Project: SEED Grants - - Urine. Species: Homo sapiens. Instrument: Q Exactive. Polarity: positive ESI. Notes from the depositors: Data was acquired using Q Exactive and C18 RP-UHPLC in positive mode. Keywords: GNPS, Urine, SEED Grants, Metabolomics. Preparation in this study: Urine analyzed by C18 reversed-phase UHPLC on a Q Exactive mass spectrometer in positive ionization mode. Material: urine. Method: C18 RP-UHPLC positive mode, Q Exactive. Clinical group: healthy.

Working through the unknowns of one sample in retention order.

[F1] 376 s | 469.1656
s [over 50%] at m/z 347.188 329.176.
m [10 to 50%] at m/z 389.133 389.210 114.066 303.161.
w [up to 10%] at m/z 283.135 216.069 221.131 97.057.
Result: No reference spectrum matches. No confident formula. Precursor loses SO3 to 389.210. Small ions: 114.066 C4H8N3O+.

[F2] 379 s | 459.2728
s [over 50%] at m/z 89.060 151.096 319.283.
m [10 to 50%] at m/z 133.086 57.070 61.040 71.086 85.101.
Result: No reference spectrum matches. No confident formula. Small ions: 151.096 C6H15O4+, 133.086 C6H13O3+, 89.060 C4H9O2+, 85.101 C6H13+, 71.086 C5H11+, 57.070 C4H9+.

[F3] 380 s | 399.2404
s [over 50%] at m/z 296.294 89.060 [C4H9O2+] 151.096 [C6H15O4+].
m [10 to 50%] at m/z 71.086 [C5H11+] 133.086 [C6H13O3+] 85.101 [C6H13+] 57.070 [C4H9+].
w [up to 10%] at m/z 319.283 [C18H39O4+ (loss of SO3)] 111.044 [C6H7O2+] 170.212.
Result: C18H39O7S+; most likely C18H38O7S as [M+H]+. No structure assigned. Class: Organic sulfuric acids and derivatives. (p = 0.86).
Chance of each structure for C18H38O7S [M+H]+: 2-[2-(2-dodecoxyethoxy)ethoxy]ethyl hydrogen sulfate, CCCCCCCCCCCCOCCOCCOCCOS(=O)(=O)O 48%; something else 52%

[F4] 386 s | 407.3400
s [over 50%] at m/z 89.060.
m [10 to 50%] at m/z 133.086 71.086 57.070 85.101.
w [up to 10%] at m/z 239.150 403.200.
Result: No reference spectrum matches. No confident formula. Small ions: 133.086 C6H13O3+, 89.060 C4H9O2+, 85.101 C6H13+, 71.086 C5H11+, 57.070 C4H9+.

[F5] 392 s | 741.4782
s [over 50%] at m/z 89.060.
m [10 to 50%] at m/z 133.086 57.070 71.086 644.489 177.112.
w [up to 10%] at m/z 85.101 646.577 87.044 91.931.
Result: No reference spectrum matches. No confident formula. Small ions: 133.086 C6H13O3+, 89.060 C4H9O2+, 87.044 C4H7O2+, 85.101 C6H13+, 71.086 C5H11+, 57.070 C4H9+.

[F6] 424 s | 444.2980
s [over 50%] at m/z 89.060 [C4H9O2+] 151.096 [C6H15O4+].
m [10 to 50%] at m/z 347.314 [C20H43O4+ (loss of H3NO3S)] 133.086 [C6H13O3+] 71.086 [C5H11+] 57.070 [C4H9+] 107.070 [C4H11O3+].
w [up to 10%] at m/z 85.101 [C6H13+] 169.863 61.040.
Result: [M+NH4]+ of C20H42O7S; probably 2-[2-(2-tetradecoxyethoxy)ethoxy]ethyl hydrogen sulfate, CCCCCCCCCCCCCCOCCOCCOCCOS(=O)(=O)O or a near isomer. Class: Organic sulfuric acids and derivatives. (p = 0.70).
Chance of each structure for C20H42O7S [M+NH4]+: 2-[2-(2-tetradecoxyethoxy)ethoxy]ethyl hydrogen sulfate, CCCCCCCCCCCCCCOCCOCCOCCOS(=O)(=O)O 70%; something else 30%

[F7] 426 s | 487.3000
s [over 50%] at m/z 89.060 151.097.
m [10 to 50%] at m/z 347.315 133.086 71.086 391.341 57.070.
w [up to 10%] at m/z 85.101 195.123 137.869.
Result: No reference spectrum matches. No confident formula. Small ions: 151.097 C6H15O4+, 133.086 C6H13O3+, 89.060 C4H9O2+, 85.101 C6H13+, 71.086 C5H11+, 57.070 C4H9+.

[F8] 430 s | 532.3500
s [over 50%] at m/z 89.060 [C4H9O2+].
m [10 to 50%] at m/z 435.365 133.086 [C6H13O3+] 71.086 [C5H11+] 391.343 [C22H47O5+ (loss of C2H7NO4S)] 85.101 [C6H13+] 177.112 [C8H17O4+] 57.070 [C4H9+].
w [up to 10%] at m/z 239.148 [C10H23O6+] 256.723.
Result: Tentatively CCCCCCCCCCCCCCOCCOCCOCCOCCOCCOS(=O)(=O)O or a related isomer (C24H50O9S, [M+NH4]+). Class: Organic sulfuric acids and derivatives. (p = 0.68).
Chance of each structure for C24H50O9S [M+NH4]+: CCCCCCCCCCCCCCOCCOCCOCCOCCOCCOS(=O)(=O)O 68%; something else 32%

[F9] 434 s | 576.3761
s [over 50%] at m/z 89.060 [C4H9O2+] 133.086 [C6H13O3+].
m [10 to 50%] at m/z 479.395 [C26H55O7+ (loss of H3NO3S)] 57.070 [C4H9+] 71.086 [C5H11+] 85.101 [C6H13+] 177.112 [C8H17O4+].
w [up to 10%] at m/z 283.175 [C12H27O7+] 390.845 239.146 [C14H23OS+].
Result: Tentatively CCCCCCCCCCCCCCOCCOCCOCCOCCOCCOCCOS(=O)(=O)O or a related isomer (C26H54O10S, [M+NH4]+). Class: Organic sulfuric acids and derivatives. (p = 0.58).
Chance of each structure for C26H54O10S [M+NH4]+: CCCCCCCCCCCCCCOCCOCCOCCOCCOCCOCCOS(=O)(=O)O 58%; something else 42%

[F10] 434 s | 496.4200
s [over 50%] at m/z 89.060.
m [10 to 50%] at m/z 133.086 71.086 [C5H11+] 85.101 [C6H13+] 57.070 [C4H9+] 207.945.
w [up to 10%] at m/z 177.112 118.848 375.292 97.101 [C7H13+].
Result: Tentatively 3,6,9,12,15,18-Hexaoxadotriacontan-1-ol, CCCCCCCCCCCCCCOCCOCCOCCOCCOCCOCCO or a related isomer (C26H54O7, [M+NH4]+). Class: Organooxygen compounds. (p = 0.52).
Chance of each structure for C26H54O7 [M+NH4]+: 3,6,9,12,15,18-Hexaoxadotriacontan-1-ol, CCCCCCCCCCCCCCOCCOCCOCCOCCOCCOCCO 35%; something else 65%

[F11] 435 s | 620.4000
s [over 50%] at m/z 89.060 [C4H9O2+] 133.086 [C6H13O3+].
m [10 to 50%] at m/z 85.101 [C6H13+] 57.070 [C4H9+] 523.422 [C28H59O8+ (loss of H3NO3S)] 71.086 [C5H11+].
w [up to 10%] at m/z 177.112 [C8H17O4+] 107.070 [C4H11O3+] 277.728 238.985 [C6H7O8S+].
Result: Tentatively CCCCCCCCCCCCCCOCCOCCOCCOCCOCCOCCOCCOS(=O)(=O)O or a related isomer (C28H58O11S, [M+NH4]+). Class: Organic sulfuric acids and derivatives. (p = 0.66).
Chance of each structure for C28H58O11S [M+NH4]+: CCCCCCCCCCCCCCOCCOCCOCCOCCOCCOCCOCCOS(=O)(=O)O 66%; something else 34%

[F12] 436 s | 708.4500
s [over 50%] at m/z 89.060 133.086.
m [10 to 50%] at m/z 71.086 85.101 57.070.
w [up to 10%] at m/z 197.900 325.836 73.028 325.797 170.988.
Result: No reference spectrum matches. Ranked ion formulas (unconfirmed): C35H66NO13+, score 0.24. Small ions: 133.086 C6H13O3+, 89.060 C4H9O2+, 85.101 C6H13+, 73.028 C3H5O2+, 71.086 C5H11+, 57.070 C4H9+.

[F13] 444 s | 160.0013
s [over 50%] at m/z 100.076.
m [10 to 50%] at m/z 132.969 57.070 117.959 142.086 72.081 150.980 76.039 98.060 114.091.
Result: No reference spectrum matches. No confident formula. Small ions: 76.039 C2H6NO2+.

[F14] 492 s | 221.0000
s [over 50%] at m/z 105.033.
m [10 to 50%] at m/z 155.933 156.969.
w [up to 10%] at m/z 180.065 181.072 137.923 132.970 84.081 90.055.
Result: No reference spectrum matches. No confident formula.
